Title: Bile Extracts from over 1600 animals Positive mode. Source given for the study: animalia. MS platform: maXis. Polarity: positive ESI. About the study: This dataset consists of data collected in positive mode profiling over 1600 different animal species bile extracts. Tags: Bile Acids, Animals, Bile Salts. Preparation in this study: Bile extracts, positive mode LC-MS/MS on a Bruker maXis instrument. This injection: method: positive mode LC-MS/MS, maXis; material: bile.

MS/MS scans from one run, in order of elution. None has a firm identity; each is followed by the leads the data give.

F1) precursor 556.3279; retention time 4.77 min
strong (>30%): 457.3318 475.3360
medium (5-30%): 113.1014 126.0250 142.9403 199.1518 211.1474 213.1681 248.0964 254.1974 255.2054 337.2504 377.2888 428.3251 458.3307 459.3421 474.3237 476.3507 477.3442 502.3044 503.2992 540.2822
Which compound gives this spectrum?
Best ion formula, uncertain: C29H50NO7S+. Class: Steroids and steroid derivatives.
Peaks:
m/z 502.3044 C29H44NO4S+ (3 H2O lost)
m/z 457.3318 C29H45O4+ (H5NO3S lost)
m/z 248.0964 C10H18NO4S+
m/z 213.1681 C13H25S+
m/z 211.1474 C16H19+
m/z 199.1518 C12H23S+

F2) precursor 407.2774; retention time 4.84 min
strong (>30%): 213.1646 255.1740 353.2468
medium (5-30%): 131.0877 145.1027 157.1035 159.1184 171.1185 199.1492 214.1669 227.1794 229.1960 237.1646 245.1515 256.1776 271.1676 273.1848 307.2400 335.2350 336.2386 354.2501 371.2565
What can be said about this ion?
Composition C24H39O5+; not identified further. This scan alone may not settle the call.

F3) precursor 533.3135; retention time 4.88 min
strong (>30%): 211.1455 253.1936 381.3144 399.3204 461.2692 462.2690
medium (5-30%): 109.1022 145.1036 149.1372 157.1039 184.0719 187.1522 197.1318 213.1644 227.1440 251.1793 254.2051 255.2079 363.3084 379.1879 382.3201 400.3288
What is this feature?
Composition C27H49O8S+; not identified further. Some main peaks are unassigned, so the spectrum may be mixed.

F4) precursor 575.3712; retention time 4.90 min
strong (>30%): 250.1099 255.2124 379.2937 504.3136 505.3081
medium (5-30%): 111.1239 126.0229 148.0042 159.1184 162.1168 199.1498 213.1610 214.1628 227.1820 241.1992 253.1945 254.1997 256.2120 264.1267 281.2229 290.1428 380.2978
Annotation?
Best ion formula, uncertain: C29H55N2O7S+.
Ranked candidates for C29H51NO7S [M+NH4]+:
0.40 CC(CCCC(C)C1CCC2C3C(O)CC4CC(O)CCC4(C)C3CC(O)C12C)C(=O)NCCS(=O)(=O)O
0.03 CC(CCCC(C)C1CCC2C3C(O)CC4CC(O)CC(O)C4(C)C3CCC12C)C(=O)NCCS(=O)(=O)O
0.57 none of these
Peaks:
m/z 290.1428 C13H24NO4S+
m/z 281.2229 C16H29N2O2+
m/z 264.1267 C11H22NO4S+
m/z 256.2120 C15H30NS+
m/z 255.2124 C19H27+
m/z 253.1945 C19H25+
m/z 241.1992 C15H29S+
m/z 213.1610 C11H21N2O2+
m/z 199.1498 C15H19+
m/z 159.1184 C12H15+
m/z 126.0229 C2H8NO3S+

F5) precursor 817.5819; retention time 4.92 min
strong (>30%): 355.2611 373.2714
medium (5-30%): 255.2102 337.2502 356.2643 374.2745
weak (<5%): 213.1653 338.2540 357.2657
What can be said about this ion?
Composition C48H81O10+; not identified further. This scan alone may not settle the call.

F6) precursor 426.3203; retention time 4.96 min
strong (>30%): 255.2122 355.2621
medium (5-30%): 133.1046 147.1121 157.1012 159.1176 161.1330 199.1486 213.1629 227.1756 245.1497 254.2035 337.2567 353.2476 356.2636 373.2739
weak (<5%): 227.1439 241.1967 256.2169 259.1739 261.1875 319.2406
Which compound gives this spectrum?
Likely cholic acid, CC(CCC(=O)O)C1CCC2C3C(O)CC4CC(O)CCC4(C)C3CC(O)C12C or a close isomer (C24H40O5, [M+NH4]+). Class: Steroids and steroid derivatives. This scan alone may not settle the call.
Ranked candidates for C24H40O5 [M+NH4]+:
0.21 cholic acid, CC(CCC(=O)O)C1CCC2C3C(O)CC4CC(O)CCC4(C)C3CC(O)C12C
0.05 CC(CCC(=O)O)C1CC(O)C2C3CCC4CC(O)CCC4(C)C3C(O)CC12C
0.04 CC(CCC(=O)O)C1CCC2C3C(CCC12C)C1(C)CCC(O)CC1CC3(O)O
0.04 1beta,3alpha,7alpha-Trihydroxy-5beta-cholan-24-oic Acid, CC(CCC(=O)O)C1CCC2C3C(O)CC4CC(O)CC(O)C4(C)C3CCC12C
0.03 avicholic acid, CC(CCC(=O)O)C1C(O)CC2C3C(O)CC4CC(O)CCC4(C)C3CCC21C
0.63 none of these
Peaks:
m/z 373.2739 C24H37O3+ (2 H2O + NH3 lost)
m/z 355.2621 C24H35O2+ (H9NO3 lost)
m/z 337.2567 C24H33O+ (H11NO4 lost)
m/z 227.1439 C16H19O+ (C8H25NO4 lost)
m/z 213.1629 C16H21+
m/z 199.1486 C15H19+
m/z 161.1330 C12H17+
m/z 159.1176 C12H15+
m/z 157.1012 C12H13+

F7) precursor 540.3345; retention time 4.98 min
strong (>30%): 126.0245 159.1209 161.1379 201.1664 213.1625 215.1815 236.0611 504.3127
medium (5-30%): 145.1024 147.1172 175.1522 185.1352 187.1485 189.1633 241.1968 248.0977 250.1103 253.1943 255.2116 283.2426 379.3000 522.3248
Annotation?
Composition C29H50NO6S+; not identified further.
Peaks:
m/z 522.3248 C29H48NO5S+ (H2O lost)
m/z 504.3127 C29H46NO4S+ (2 H2O lost)
m/z 379.3000 C27H39O+ (C2H11NO5S lost)
m/z 283.2426 C21H31+
m/z 255.2116 C19H27+
m/z 253.1943 C19H25+
m/z 248.0977 C10H18NO4S+
m/z 241.1968 C18H25+
m/z 236.0611 C8H14NO5S+
m/z 215.1815 C16H23+
m/z 189.1633 C14H21+
m/z 187.1485 C14H19+
m/z 185.1352 C11H21S+
m/z 175.1522 C10H23S+
m/z 161.1379 C9H21S+
m/z 159.1209 C9H19S+
m/z 147.1172 C11H15+
m/z 145.1024 C11H13+

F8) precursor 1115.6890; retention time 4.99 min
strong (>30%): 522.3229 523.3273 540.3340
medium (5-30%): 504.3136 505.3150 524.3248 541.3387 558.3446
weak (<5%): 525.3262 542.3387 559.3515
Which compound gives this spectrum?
Composition C58H103N2O14S2+; not identified further. Some main peaks are unassigned, so the spectrum may be mixed.

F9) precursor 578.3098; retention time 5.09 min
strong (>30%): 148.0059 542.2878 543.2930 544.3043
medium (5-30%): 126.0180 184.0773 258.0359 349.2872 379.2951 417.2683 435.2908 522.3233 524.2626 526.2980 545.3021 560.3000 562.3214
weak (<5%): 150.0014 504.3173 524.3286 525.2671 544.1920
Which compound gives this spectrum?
Ion C29H49NNaO7S+, likely [M+Na]+ of C29H49NO7S; structure open.

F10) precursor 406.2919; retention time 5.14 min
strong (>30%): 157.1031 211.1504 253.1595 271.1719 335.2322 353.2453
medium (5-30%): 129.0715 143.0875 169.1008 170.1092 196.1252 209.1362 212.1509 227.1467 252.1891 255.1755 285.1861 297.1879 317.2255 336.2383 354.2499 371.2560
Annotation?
Best ion formula, uncertain: C24H40NO4+. This ion alone may not settle the call. Some main peaks are unassigned, so the spectrum may be mixed.

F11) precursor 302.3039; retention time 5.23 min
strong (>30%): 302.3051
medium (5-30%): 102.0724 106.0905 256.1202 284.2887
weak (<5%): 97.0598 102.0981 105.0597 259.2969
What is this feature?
Best ion formula, uncertain: C18H40NO2+.

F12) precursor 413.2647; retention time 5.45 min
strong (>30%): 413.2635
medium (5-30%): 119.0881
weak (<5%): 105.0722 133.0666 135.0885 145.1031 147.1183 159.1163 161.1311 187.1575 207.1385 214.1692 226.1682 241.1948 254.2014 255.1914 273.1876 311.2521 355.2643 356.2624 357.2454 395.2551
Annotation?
Neutral losses: H2O to 395.2551. Small ions: 147.1183 C11H15+.

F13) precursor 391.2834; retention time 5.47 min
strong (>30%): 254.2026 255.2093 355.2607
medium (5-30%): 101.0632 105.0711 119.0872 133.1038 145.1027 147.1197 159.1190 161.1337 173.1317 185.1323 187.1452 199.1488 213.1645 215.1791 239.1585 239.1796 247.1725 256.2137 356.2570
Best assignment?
Likely avicholic acid, CC(CCC(=O)O)C1C(O)CC2C3C(O)CC4CC(O)CCC4(C)C3CCC21C or a close isomer (C24H40O5, [M+H-H2O]+). Class: Steroids and steroid derivatives.
Peaks:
m/z 247.1725 C16H23O2+ (C8H16O2 lost)
m/z 215.1791 C16H23+ (C8H16O4 lost)
m/z 213.1645 C16H21+ (C8H18O4 lost)
m/z 199.1488 C15H19+ (C9H20O4 lost)
m/z 185.1323 C14H17+
m/z 173.1317 C13H17+
m/z 161.1337 C12H17+
m/z 145.1027 C11H13+
m/z 119.0872 C9H11+
m/z 105.0711 C8H9+

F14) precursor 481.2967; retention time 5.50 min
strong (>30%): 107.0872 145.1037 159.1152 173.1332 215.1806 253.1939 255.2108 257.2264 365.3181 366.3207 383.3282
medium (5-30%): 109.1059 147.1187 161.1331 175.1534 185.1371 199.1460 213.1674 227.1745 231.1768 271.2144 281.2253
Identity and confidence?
Ion C27H45O5S+, likely [M+H-2H2O]+ of C27H48O7S; structure open. Class: Steroids and steroid derivatives.
Peaks:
m/z 281.2253 C21H29+
m/z 257.2264 C19H29+
m/z 255.2108 C19H27+
m/z 253.1939 C19H25+
m/z 215.1806 C16H23+
m/z 213.1674 C13H25S+
m/z 185.1371 C11H21S+
m/z 175.1534 C10H23S+
m/z 173.1332 C13H17+
m/z 161.1331 C12H17+
m/z 147.1187 C11H15+
m/z 107.0872 C8H11+

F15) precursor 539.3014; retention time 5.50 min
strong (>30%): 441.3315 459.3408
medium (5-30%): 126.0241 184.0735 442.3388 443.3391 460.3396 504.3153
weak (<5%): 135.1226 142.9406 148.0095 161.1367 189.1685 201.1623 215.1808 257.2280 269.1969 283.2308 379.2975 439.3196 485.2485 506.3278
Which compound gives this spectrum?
Composition C27H48NaO7S+; not identified further. This scan alone may not settle the call.
